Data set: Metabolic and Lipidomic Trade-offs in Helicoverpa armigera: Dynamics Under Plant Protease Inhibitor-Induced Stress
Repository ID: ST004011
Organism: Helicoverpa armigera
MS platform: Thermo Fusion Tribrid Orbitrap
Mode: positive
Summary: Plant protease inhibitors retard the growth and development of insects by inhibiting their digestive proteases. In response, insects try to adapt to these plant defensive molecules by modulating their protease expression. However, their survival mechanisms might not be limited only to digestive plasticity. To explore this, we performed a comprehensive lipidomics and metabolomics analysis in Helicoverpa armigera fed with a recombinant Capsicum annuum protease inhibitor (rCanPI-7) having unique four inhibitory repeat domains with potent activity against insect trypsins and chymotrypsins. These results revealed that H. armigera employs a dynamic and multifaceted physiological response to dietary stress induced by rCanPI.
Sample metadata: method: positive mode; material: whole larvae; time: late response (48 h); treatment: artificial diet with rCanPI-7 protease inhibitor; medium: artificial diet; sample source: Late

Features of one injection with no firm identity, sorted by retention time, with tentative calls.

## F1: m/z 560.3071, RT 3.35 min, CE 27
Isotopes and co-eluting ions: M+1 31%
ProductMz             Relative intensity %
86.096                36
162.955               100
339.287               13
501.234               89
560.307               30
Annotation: Likely the lipid LPC 18:1 (C26H52NO7P, [M+K]+). (p = 0.84).
Annotated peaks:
- 86.096 = C5H12N+
- 162.955 = C2H5KO4P+
- 339.287 = C21H39O3+
- 501.234 = C23H43KO7P+ (loss of C3H9N)
- 560.307 = precursor

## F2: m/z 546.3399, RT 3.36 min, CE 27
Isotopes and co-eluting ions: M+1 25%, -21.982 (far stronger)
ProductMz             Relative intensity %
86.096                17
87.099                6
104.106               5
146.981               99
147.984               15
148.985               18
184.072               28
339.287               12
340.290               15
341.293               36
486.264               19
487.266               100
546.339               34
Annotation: Losses from the precursor: C3H9N to 487.266. Fragments with one fitting formula: 86.096 C5H12N+. No formula scored well. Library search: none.

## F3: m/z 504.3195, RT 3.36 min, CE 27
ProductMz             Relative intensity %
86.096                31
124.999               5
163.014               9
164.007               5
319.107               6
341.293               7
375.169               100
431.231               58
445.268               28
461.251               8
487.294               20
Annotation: Best ion formula, uncertain: C29H47NO4P+. This scan alone may not settle the call. (p = 0.72) The spectrum may be mixed.
Annotated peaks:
- 124.999 = C2H6O4P+
- 163.014 = C5H8O4P+
- 319.107 = C17H20O4P+
- 375.169 = C21H28O4P+
- 431.231 = C25H36O4P+ (loss of C4H11N)
- 487.294 = C29H44O4P+ (loss of NH3)
